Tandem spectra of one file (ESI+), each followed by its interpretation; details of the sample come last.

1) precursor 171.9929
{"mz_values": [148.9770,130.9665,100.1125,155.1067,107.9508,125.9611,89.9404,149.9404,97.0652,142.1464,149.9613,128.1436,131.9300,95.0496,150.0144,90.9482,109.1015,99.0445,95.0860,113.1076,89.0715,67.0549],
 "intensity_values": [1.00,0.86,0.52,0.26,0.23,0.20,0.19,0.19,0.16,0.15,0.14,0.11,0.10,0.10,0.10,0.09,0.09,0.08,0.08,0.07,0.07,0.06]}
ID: Likely inorganic or metal-containing ion. (p = 0.80). Retention 1.4 min.

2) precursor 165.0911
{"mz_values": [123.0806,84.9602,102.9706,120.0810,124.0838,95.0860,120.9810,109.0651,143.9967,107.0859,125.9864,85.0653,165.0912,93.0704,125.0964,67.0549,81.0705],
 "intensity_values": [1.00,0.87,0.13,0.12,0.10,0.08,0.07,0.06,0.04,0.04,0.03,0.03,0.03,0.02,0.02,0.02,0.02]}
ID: Losses from the precursor: C2H2O to 123.0806. By mass alone: 123.0806 C8H11O+, 120.0810 C8H10N+, 109.0651 C7H9O+, 95.0860 C7H11+. Retention 1.4 min.

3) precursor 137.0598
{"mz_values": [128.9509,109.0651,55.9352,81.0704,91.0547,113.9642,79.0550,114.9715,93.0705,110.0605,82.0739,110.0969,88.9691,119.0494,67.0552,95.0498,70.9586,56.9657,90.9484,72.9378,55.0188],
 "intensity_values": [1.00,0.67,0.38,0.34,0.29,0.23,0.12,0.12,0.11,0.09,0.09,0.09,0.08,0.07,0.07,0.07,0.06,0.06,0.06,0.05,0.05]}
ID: Ion formula C8H9O2+; adduct and structure open. This scan alone may not settle the call. Retention 1.4 min.

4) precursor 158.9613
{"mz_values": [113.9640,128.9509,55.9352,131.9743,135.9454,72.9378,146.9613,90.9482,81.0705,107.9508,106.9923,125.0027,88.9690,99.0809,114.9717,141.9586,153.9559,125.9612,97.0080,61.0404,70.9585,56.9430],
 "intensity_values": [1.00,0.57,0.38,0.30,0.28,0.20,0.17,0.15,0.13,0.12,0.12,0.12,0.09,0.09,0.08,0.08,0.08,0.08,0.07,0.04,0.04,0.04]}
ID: Likely inorganic or metal-containing ion. (p = 0.80). Retention 1.4 min.

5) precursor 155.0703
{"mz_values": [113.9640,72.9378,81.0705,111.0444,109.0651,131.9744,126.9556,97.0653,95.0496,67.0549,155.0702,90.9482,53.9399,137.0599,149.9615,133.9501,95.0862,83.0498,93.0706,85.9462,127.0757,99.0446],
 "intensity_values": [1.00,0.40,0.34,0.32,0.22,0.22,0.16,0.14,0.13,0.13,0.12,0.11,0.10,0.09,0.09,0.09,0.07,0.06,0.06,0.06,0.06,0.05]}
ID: Ion formula C8H11O3+; adduct and structure open. Much of the strong signal is not assigned to this ion. Retention 1.4 min.

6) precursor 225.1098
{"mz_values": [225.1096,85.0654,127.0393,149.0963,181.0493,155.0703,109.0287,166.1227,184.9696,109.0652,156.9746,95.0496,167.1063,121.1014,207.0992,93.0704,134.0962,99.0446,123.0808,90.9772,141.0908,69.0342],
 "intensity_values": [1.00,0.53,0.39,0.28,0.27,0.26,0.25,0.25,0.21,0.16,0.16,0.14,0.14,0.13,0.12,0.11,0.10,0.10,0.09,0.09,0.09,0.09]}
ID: C10H18NaO4+; most likely C10H18O4 as [M+Na]+. No structure assigned. This scan alone may not settle the call. (p = 0.79). Retention 1.5 min.

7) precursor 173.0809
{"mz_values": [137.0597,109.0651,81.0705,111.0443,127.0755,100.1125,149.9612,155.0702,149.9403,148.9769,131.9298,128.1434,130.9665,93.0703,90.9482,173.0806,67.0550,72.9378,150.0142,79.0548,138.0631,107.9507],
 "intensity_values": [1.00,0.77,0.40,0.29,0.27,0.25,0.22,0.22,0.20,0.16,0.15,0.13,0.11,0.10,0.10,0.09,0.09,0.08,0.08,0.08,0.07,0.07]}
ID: C8H13O4+; most likely C8H12O4 as [M+H]+. No structure assigned. (p = 0.80). Retention 1.5 min.

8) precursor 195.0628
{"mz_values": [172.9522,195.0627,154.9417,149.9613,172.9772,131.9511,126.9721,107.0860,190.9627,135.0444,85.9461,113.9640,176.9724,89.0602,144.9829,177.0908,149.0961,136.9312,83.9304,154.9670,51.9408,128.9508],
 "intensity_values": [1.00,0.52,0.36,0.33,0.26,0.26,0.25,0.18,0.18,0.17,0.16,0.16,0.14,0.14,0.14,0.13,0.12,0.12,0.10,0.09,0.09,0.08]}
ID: Ion formula C8H12NaO4+; adduct and structure open. Another ion of the same compound would help confirm this. Much of the strong signal is not assigned to this ion. Retention 1.5 min.

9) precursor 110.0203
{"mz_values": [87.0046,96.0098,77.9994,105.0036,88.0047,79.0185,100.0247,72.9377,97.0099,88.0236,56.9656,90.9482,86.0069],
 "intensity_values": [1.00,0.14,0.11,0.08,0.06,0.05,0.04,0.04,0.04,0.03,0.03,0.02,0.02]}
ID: Likely magnesium adduct ion: MgC2H4N3O+. This scan alone may not settle the call. (p = 0.89). Retention 1.5 min.

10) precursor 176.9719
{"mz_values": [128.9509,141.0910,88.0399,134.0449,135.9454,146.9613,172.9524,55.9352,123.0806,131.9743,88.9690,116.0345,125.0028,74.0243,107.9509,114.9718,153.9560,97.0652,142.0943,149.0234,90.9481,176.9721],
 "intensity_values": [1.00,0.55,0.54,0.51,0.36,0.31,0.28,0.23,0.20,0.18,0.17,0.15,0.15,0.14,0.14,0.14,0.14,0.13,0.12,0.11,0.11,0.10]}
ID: Likely iron adduct ion: FeC3H7NO4+. (p = 0.94). Retention 1.5 min.

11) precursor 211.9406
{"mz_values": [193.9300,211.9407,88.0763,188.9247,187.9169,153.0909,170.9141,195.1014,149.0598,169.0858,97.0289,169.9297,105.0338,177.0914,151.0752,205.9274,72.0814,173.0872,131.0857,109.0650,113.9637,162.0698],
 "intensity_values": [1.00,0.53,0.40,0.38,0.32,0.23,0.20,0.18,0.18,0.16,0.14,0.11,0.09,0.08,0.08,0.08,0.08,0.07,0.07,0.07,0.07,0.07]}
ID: Likely inorganic or metal-containing ion. (p = 0.80). Retention 1.5 min.

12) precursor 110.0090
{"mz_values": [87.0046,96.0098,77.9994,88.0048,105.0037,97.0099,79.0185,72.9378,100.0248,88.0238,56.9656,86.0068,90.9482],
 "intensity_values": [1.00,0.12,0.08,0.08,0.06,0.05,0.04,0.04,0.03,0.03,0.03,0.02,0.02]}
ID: Likely magnesium adduct ion: MgC3H4NO2+. (p = 0.94). Retention 1.5 min.

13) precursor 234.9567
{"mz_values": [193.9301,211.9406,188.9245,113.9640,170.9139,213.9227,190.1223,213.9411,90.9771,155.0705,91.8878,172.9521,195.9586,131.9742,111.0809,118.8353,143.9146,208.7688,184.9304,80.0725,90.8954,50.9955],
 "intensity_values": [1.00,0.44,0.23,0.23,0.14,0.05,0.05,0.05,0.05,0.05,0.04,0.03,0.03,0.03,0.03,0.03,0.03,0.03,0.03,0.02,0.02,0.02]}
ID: Likely inorganic or metal-containing ion. (p = 0.80). Retention 1.5 min.

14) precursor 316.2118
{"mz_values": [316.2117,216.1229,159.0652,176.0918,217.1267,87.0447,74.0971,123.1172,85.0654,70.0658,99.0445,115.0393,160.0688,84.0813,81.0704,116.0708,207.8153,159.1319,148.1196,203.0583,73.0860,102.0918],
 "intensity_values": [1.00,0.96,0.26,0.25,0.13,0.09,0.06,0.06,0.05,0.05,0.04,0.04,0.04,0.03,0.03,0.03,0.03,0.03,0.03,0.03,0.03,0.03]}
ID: Peaks explained: 216.1229 C10H18NO4+, 159.0652 C7H11O4+. [M+H]+ of C16H29NO5; best candidate, uncertain: COC(=O)CCC(=O)OCCN1C(C)(C)CC(O)CC1(C)C. (p = 0.63). Retention 1.5 min.
Possible structures for C16H29NO5 [M+H]+ (probability): COC(=O)CCC(=O)OCCN1C(C)(C)CC(O)CC1(C)C, p=63%; C=C(CC(=O)OC)OOCCN1C(C)(C)CC(O)CC1(C)C, p=6%; COC(=O)CCC(=O)OCCN1C(C)(C)CCC(O)C1(C)C, p=3%; other, p=28%

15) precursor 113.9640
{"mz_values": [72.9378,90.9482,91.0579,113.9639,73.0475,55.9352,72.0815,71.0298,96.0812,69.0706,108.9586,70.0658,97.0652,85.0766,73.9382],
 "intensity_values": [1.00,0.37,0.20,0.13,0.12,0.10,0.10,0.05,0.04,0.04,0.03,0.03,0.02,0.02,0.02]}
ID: Likely iron adduct ion: FeC2H4NO+. (p = 0.97). Retention 1.5 min.

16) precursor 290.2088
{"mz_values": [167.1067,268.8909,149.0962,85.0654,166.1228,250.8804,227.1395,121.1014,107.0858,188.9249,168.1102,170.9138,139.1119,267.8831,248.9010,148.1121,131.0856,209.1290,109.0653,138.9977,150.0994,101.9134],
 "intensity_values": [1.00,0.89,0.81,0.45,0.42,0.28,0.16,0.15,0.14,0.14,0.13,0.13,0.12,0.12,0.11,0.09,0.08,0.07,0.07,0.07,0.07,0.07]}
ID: By mass alone: 166.1228 C10H16NO+, 139.1119 C9H15O+, 121.1014 C9H13+, 109.0653 C7H9O+, 107.0858 C8H11+, 85.0654 C5H9O+. Retention 1.6 min.

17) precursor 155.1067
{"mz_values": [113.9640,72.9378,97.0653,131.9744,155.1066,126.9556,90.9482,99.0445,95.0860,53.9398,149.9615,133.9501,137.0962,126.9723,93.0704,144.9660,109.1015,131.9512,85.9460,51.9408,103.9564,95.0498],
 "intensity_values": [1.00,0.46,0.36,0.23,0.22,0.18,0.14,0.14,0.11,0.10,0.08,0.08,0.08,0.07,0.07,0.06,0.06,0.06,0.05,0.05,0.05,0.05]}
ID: Ion formula C9H15O2+; adduct and structure open. This scan alone may not settle the call. Much of the strong signal is not assigned to this ion. Retention 1.6 min.

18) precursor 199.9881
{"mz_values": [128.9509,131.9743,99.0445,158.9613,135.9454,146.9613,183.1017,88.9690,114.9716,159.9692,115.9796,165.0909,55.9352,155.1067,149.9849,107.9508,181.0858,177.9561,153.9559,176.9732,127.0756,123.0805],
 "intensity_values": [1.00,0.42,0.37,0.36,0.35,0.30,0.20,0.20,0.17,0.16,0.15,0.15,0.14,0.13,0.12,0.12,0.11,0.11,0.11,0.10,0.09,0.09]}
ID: Likely iron adduct ion: FeC5H8N2O3+. (p = 0.96). Retention 1.6 min.

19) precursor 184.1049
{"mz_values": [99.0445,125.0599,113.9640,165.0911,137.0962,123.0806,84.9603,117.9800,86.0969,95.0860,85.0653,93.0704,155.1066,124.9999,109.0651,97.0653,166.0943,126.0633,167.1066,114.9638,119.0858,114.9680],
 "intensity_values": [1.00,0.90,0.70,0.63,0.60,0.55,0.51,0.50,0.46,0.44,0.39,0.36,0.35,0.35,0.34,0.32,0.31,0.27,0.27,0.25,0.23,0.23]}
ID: By mass alone: 86.0969 C5H12N+, 85.0653 C5H9O+. Retention 1.6 min.

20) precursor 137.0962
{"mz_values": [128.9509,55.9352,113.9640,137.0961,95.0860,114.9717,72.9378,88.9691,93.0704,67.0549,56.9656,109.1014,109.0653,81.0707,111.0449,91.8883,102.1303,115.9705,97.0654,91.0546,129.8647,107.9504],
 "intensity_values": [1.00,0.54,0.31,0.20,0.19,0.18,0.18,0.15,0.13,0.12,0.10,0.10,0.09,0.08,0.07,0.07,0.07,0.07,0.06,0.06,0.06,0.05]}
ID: C9H13O+; most likely C9H12O as [M+H]+. No structure assigned. Much of the strong signal is not assigned to this ion. Retention 1.6 min.

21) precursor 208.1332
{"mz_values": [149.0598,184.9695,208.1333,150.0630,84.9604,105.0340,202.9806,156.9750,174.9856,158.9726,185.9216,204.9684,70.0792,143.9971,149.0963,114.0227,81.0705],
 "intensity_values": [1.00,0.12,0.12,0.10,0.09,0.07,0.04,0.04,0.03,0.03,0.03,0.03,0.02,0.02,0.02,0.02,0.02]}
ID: Main product ions: 149.0598 C9H9O2+, 105.0340 C7H5O+. [M]+ of C12H18NO2, probably Benzoylcholine, C[N+](C)(C)CCOC(=O)c1ccccc1. Likely class: Benzene and substituted derivatives. (p = 0.82). Retention 1.7 min.
Possible structures for C12H18NO2 [M]+ (probability): Benzoylcholine, C[N+](C)(C)CCOC(=O)c1ccccc1, p=82%; other, p=18%

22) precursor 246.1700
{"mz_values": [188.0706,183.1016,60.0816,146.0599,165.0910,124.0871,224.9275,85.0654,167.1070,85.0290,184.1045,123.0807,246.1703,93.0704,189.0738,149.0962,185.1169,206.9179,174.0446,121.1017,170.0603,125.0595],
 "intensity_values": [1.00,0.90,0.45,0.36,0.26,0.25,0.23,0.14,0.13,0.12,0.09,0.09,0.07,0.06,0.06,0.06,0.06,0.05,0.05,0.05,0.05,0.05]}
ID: Ion formula C12H24NO4+; adduct and structure open. Likely class: Carboxylic acids and derivatives. This scan alone may not settle the call. (p = 0.97). Retention 1.7 min.

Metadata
Sample origin: Homo sapiens
Mass spectrometer: Q Exactive
Study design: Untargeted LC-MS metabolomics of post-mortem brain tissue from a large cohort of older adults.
Sample: material: brain tissue
Title: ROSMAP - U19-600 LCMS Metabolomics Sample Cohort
